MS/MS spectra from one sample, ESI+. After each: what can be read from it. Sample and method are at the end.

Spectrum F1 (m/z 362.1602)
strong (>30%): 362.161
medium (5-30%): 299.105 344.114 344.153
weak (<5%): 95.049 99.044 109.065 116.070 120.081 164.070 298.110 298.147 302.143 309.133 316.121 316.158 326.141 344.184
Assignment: Fragment formulas: 164.070 C9H10NO2+, 116.070 C5H10NO2+, 109.065 C7H9O+, 99.044 C5H7O2+. Ion formula probably C19H24NO6+. Eluted at 4.2 min.

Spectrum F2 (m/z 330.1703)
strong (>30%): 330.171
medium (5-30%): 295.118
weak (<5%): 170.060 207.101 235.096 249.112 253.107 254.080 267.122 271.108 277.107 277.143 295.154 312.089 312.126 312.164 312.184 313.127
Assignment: Formula: undetermined. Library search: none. Eluted at 4.3 min.

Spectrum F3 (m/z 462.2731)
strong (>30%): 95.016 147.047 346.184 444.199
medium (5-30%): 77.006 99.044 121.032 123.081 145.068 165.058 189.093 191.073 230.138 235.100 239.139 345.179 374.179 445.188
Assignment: Low-mass fragments fit 123.081 C8H11O+, 99.044 C5H7O2+. Formula: undetermined. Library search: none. Eluted at 4.4 min.

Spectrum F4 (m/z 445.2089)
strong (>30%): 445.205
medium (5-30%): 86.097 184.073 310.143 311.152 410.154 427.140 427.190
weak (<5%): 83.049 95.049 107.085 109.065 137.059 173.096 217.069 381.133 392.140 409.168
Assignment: Low-mass fragments fit 173.096 C12H13O+, 109.065 C7H9O+, 95.049 C6H7O+, 86.097 C5H12N+, 83.049 C5H7O+. Formula: undetermined. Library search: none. Eluted at 4.4 min.

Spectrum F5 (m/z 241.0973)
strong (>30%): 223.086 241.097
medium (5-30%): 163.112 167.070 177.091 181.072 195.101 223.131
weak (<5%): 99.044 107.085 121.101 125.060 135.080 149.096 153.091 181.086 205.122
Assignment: Mass differences fit H2O to 223.086. Tentatively O=C(O)CCc1nccc2c1[nH]c1ccccc12 or a related isomer (C14H12N2O2, [M+H]+). Confidence 0.56. Eluted at 4.5 min.
Chance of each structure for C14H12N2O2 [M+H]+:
O=C(O)CCc1nccc2c1[nH]c1ccccc12: 10%
not listed: 90%

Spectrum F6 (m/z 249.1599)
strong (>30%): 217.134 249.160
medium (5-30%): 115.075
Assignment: Mass differences fit CH4O to 217.134. C14H21N2O2+; most likely C14H20N2O2 as [M+H]+. No structure assigned. Confidence 0.82. Eluted at 4.5 min.

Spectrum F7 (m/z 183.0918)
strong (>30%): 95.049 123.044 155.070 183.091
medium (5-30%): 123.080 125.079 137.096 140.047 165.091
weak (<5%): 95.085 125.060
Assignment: Formula: undetermined. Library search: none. Eluted at 4.5 min.

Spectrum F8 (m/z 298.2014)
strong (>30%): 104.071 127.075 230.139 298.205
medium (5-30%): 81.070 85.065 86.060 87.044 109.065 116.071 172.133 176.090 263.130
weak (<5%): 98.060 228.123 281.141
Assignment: Mass differences fit C5H8 to 230.139. Candidate ion formulas, none certain: C16H28NO4+ 0.81. If C16H28NO4+: assigned ions: 230.139 C11H20NO4+, 127.075 C7H11O2+, 104.071 C4H10NO2+. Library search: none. Eluted at 4.5 min.

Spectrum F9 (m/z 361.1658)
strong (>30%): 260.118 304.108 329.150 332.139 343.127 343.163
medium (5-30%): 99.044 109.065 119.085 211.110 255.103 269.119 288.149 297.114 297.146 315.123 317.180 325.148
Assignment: Likely metal adduct ion. Confidence 0.54. Eluted at 4.5 min.

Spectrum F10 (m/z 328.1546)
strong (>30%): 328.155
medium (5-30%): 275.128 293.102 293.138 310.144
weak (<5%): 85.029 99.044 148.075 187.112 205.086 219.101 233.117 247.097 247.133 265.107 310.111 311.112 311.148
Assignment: Mass differences fit H2O to 310.144. C19H22NO4+; most likely C19H21NO4 as [M+H]+. No structure assigned. A better scan would help confirm this. Confidence 0.75. Eluted at 4.5 min.

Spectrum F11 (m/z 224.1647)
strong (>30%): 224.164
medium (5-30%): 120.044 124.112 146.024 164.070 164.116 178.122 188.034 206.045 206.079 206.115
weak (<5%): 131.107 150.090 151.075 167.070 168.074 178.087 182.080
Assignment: Mass differences fit C2H6O to 178.122. C13H22NO2+; most likely C13H21NO2 as [M+H]+. No structure assigned. Eluted at 4.6 min.

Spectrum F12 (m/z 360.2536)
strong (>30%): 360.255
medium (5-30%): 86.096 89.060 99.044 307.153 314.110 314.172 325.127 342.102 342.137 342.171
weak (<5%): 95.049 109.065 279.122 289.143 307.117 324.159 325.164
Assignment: Low-mass fragments fit 109.065 C7H9O+, 99.044 C5H7O2+, 95.049 C6H7O+, 89.060 C4H9O2+, 86.096 C5H12N+. Often a marker: 89.060 (polyethylene glycol unit), 86.096 (leucine or isoleucine immonium); isomers are possible. Formula: undetermined. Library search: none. Eluted at 4.8 min.

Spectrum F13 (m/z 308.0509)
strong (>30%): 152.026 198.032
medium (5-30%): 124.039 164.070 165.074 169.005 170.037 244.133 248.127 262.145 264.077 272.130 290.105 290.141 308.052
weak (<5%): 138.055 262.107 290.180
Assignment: Fragments: 198.032 C9H9ClNO2+, 170.037 C8H9ClNO+, 169.005 C8H6ClO2+, 164.070 C9H10NO2+, 152.026 C8H7ClN+, 124.039 C6H6NO2+. [M+H]+ of C15H14ClNO2S, probably Clopidogrel carboxylic acid, O=C(O)C(c1ccccc1Cl)N1CCc2sccc2C1. Confidence 0.82. Eluted at 4.9 min.
Chance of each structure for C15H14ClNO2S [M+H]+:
Clopidogrel carboxylic acid, O=C(O)C(c1ccccc1Cl)N1CCc2sccc2C1: 82%
not listed: 18%

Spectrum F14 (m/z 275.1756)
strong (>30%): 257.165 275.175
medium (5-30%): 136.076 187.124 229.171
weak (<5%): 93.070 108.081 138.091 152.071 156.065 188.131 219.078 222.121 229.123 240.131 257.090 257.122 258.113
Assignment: Mass differences fit H2O to 257.165, CH2O2 to 229.171. C16H23N2O2+; most likely C16H22N2O2 as [M+H]+. No structure assigned. Confidence 0.84. Eluted at 5.3 min.
Chance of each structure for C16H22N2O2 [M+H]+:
CC(C)(Cc1nc2ccc(C(C)(C)C)cc2[nH]1)C(=O)O: 28%
CC(C)c1ccc2c(c1)nc(CC(C)(C)C(=O)O)n2C: 3%
not listed: 69%

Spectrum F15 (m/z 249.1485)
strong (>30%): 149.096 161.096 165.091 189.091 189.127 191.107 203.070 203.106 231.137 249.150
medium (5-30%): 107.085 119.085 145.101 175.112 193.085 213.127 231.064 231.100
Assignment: Mass differences fit H2O to 231.137, 2 H2O to 213.127, C2H6O to 203.106, C2H4O2 to 189.127. Low-mass fragments fit 165.091 C10H13O2+, 149.096 C10H13O+, 145.101 C11H13+, 119.085 C9H11+, 107.085 C8H11+. Formula: undetermined. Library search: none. Eluted at 5.4 min.

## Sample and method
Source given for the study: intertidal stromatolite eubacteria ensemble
Acquired on: Q Exactive
Site: S3
Material: pool water (dissolved organic matter)
Method: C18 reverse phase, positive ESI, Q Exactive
Setting: stromatolite barrage pool
Project: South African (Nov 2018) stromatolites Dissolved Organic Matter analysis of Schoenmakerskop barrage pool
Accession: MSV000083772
